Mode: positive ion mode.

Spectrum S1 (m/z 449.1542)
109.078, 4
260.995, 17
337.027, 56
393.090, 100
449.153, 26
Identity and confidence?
Best ion formula, uncertain: C19H31O8P2+. A better scan would help confirm this. Observed at 0.4 min.
Candidates for C19H30O8P2 [M+H]+, with the chance of each: CC(C)(C)c1ccc(OP2(=O)OCC3(COP(=O)(O)OC3)CO2)c(C(C)(C)C)c1, p=0.32; none of these, p=0.68

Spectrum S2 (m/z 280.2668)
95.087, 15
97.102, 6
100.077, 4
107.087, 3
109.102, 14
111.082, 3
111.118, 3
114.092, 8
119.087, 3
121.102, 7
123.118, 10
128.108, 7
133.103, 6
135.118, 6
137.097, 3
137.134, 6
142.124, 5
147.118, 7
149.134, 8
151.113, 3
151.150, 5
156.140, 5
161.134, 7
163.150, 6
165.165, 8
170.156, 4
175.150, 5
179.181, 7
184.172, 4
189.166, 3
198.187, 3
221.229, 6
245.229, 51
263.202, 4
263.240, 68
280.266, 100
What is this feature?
Tentatively the lipid FA 18:2 amide (C18H33NO, [M+H]+). Observed at 1.2 min.

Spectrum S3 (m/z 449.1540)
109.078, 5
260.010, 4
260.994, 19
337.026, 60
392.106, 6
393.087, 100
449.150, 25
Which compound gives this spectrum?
Best ion formula, uncertain: C19H31O8P2+. A better scan would help confirm this. Observed at 3.7 min.
Candidates for C19H30O8P2 [M+H]+, with the chance of each: CC(C)(C)c1ccc(OP2(=O)OCC3(COP(=O)(O)OC3)CO2)c(C(C)(C)C)c1, p=0.32; none of these, p=0.68

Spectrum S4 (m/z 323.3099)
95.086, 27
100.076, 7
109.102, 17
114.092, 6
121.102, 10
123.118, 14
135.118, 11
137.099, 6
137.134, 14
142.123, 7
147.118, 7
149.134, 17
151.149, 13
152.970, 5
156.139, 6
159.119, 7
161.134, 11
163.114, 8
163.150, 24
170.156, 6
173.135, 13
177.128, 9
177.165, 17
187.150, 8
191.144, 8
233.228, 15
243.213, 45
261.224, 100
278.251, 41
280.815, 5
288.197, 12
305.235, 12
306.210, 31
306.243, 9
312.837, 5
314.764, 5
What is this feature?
Mass differences fit C2H7N to 278.251. Fragments with one fitting formula: 137.099 C9H13O+. Observed at 4.6 min.

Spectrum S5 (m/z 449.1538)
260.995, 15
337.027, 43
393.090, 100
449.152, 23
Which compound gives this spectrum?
Best ion formula, uncertain: C19H31O8P2+. A better scan would help confirm this. Observed at 4.7 min.
Candidates for C19H30O8P2 [M+H]+, with the chance of each: CC(C)(C)c1ccc(OP2(=O)OCC3(COP(=O)(O)OC3)CO2)c(C(C)(C)C)c1, p=0.32; none of these, p=0.68

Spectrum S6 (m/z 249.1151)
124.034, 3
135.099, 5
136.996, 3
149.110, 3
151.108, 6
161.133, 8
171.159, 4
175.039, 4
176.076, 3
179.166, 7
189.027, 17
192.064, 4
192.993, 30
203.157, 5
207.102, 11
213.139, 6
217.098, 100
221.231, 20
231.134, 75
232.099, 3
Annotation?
Best ion formula, uncertain: C14H17O4+. A better scan would help confirm this. Some main peaks are unassigned, so the spectrum may be mixed. Observed at 5.6 min.

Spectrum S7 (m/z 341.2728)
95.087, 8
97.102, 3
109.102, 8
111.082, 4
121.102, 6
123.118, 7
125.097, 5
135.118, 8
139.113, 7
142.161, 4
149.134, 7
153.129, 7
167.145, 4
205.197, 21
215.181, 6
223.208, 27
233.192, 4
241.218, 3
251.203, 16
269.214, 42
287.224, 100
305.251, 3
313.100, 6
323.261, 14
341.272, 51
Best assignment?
Candidate ion formulas, none certain: C20H37O4+ 0.71. The first would be C20H36O4 as [M+H]+. Mass differences fit H2O to 323.261. Observed at 6.0 min.

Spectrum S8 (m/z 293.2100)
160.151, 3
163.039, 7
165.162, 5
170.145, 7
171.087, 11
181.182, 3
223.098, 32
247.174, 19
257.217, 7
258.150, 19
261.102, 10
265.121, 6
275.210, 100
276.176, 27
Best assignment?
Best ion formula, uncertain: C18H29O3+. A better scan would help confirm this. Some main peaks are unassigned, so the spectrum may be mixed. Observed at 6.3 min.

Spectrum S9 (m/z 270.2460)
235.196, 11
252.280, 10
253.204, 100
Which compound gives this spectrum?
The ion is C16H32NO2+. A better scan would help confirm this. Observed at 7.2 min.

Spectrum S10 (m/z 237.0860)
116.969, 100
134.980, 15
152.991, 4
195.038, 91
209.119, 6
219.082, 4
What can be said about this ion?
Reads as calcium adduct ion (CaC8H21O3S+). Observed at 7.3 min.

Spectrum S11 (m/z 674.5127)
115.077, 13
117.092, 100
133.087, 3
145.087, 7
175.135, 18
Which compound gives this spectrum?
Tentatively PPG (11), CC(O)COC(C)COC(C)COC(C)COC(C)COC(C)COC(C)COC(C)COC(C)COC(C)COC(C)CO (C33H68O12, [M+NH4]+). Likely class: Organooxygen compounds. Observed at 7.9 min.
Candidates for C33H68O12 [M+NH4]+, with the chance of each: PPG (11), CC(O)COC(C)COC(C)COC(C)COC(C)COC(C)COC(C)COC(C)COC(C)COC(C)COC(C)CO, p=0.69; none of these, p=0.31

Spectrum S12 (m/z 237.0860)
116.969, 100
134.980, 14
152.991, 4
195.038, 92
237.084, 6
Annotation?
Reads as calcium adduct ion (CaC8H21O3S+). Observed at 8.2 min.

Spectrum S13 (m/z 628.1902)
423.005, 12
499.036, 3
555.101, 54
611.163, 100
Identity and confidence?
Candidate ion formulas, none certain: C27H34NO16+ 0.60; C34H30NO11+ 0.10. The first would be C27H30O16 as [M+NH4]+. Mass differences fit NH3 to 611.163. Observed at 8.6 min.

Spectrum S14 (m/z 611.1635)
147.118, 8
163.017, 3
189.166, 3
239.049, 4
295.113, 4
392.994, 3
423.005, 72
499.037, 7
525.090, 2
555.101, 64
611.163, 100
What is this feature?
Candidate ion formulas, none certain: C25H32NaO16+ 0.14; C20H36O19P+ 0.10. Mass differences fit C4H8 to 555.101. Observed at 8.6 min.

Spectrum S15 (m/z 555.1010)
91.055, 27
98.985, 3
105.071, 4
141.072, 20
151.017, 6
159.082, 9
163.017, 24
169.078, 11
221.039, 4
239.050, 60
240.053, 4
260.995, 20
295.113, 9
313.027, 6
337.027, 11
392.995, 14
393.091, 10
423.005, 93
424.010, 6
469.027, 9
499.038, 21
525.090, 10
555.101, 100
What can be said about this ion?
Mass differences fit CH2O to 525.090, C4H8 to 499.038. Observed at 8.7 min.

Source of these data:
Source: Mus musculus
Acquired on: LTQ Orbitrap Velos
Preparation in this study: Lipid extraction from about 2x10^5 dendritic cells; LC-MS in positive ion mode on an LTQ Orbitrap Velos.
This injection: time: 0 h; method: lipidomics, positive mode, LTQ Orbitrap Velos; material: dendritic cells; treatment: untreated
Dataset: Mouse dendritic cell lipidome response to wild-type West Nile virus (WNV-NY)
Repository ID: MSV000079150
